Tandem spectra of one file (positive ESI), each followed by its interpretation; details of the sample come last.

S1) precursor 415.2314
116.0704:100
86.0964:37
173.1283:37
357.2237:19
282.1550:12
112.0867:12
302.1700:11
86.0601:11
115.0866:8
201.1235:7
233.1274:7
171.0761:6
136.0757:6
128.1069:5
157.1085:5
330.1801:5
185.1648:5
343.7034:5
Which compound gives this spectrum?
Small ions: 171.0761 C7H11N2O3+, 136.0757 C8H10NO+, 116.0704 C5H10NO2+, 115.0866 C5H11N2O+, 112.0867 C5H10N3+, 86.0964 C5H12N+, 86.0601 C4H8NO+. Commonly read as 86.0964 (leucine or isoleucine immonium), though other structures fit. No formula scored well. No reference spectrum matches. It comes off at 124 s.

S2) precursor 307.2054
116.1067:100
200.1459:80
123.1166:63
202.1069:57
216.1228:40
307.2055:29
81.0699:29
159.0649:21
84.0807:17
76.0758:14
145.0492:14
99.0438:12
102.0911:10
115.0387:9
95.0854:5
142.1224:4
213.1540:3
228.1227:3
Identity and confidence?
Small ions: 123.1166 C9H15+, 95.0854 C7H11+, 84.0807 C5H10N+, 81.0699 C6H9+, 76.0758 C3H10NO+. Commonly read as 84.0807 (lysine or pipecolate immonium), though other structures fit. No formula scored well. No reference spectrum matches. It comes off at 133 s.

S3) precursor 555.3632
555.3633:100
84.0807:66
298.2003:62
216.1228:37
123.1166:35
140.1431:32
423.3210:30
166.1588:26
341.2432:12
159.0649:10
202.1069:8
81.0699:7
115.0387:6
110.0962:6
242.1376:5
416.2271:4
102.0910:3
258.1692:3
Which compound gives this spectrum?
Likely formula C29H50N2O8 ([M+H]+, ion C29H51N2O8+). Estimated probability 0.88. It comes off at 125 s.
Peak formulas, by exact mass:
- 555.3633 C29H51N2O8+ precursor
- 423.3210 C24H43N2O4+ (C5H8O4 lost)
- 416.2271 C20H34NO8+ (C9H17N lost)
- 341.2432 C18H33N2O4+
- 298.2003 C16H28NO4+
- 258.1692 C13H24NO4+
- 242.1376 C12H20NO4+
- 216.1228 C10H18NO4+
- 202.1069 C9H16NO4+
- 166.1588 C11H20N+
- 159.0649 C7H11O4+
- 140.1431 C9H18N+
- 123.1166 C9H15+
- 115.0387 C5H7O3+
- 110.0962 C7H12N+
- 102.0910 C5H12NO+
- 84.0807 C5H10N+
- 81.0699 C6H9+

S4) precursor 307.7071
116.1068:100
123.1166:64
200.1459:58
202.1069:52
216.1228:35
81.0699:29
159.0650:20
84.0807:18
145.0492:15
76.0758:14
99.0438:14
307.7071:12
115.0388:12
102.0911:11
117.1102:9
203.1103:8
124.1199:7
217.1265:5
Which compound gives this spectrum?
Small ions: 84.0807 C5H10N+, 81.0699 C6H9+, 76.0758 C3H10NO+. Commonly read as 84.0807 (lysine or pipecolate immonium), though other structures fit. No formula scored well. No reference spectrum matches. It comes off at 134 s.

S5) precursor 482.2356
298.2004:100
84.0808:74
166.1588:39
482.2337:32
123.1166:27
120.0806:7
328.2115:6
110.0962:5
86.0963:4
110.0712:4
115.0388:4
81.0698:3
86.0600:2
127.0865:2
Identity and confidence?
Likely formula C22H37NO9 ([M+Na]+, ion C22H37NNaO9+). This ion alone may not settle the call. Estimated probability 0.81. It comes off at 128 s.
Peak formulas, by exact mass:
- 482.2337 C22H37NNaO9+ precursor
- 328.2115 C17H30NO5+ (C5H7NaO4 lost)
- 298.2004 C16H28NO4+ (C6H9NaO5 lost)
- 166.1588 C11H20N+
- 123.1166 C9H15+
- 120.0806 C8H10N+
- 110.0962 C7H12N+
- 86.0963 C5H12N+
- 84.0808 C5H10N+

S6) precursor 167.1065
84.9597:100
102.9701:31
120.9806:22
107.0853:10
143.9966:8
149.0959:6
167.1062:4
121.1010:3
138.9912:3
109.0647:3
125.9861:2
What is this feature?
Ion formula probably C10H15O2+. May be an in-source fragment. Some main peaks are unassigned, so the spectrum may be mixed. It comes off at 131 s.

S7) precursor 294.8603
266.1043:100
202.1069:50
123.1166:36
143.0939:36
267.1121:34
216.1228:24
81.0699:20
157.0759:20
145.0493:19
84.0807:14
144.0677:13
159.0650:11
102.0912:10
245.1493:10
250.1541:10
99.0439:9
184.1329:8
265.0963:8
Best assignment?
Small ions: 84.0807 C5H10N+, 81.0699 C6H9+. No formula scored well. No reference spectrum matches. It comes off at 129 s.

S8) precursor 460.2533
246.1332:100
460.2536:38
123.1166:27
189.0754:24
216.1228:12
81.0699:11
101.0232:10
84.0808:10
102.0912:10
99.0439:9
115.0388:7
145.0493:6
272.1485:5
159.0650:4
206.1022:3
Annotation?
Likely formula C22H37NO9 ([M+H]+, ion C22H38NO9+). Estimated probability 0.87. It comes off at 128 s.
Chance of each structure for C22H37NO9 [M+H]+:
- COC(=O)CCC(=O)OC1CC(C)(C)N(CCOC(=O)CCC(=O)OCCO)C(C)(C)C1 (in silico) 0.20
- something else 0.80
Peak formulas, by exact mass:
- 460.2536 C22H38NO9+ precursor
- 272.1485 C13H22NO5+ (C9H16O4 lost)
- 246.1332 C11H20NO5+
- 216.1228 C10H18NO4+
- 189.0754 C8H13O5+
- 145.0493 C6H9O4+
- 123.1166 C9H15+
- 115.0388 C5H7O3+
- 102.0912 C5H12NO+
- 101.0232 C4H5O3+
- 99.0439 C5H7O2+
- 84.0808 C5H10N+
- 81.0699 C6H9+

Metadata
Source: Homo sapiens
Acquired on: Q Exactive
Clinical group: no disease reported
Method: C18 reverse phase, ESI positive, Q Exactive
Extract: methanol-water (1:1)
Material: tooth powder
Dataset: phase2 1000 teeth
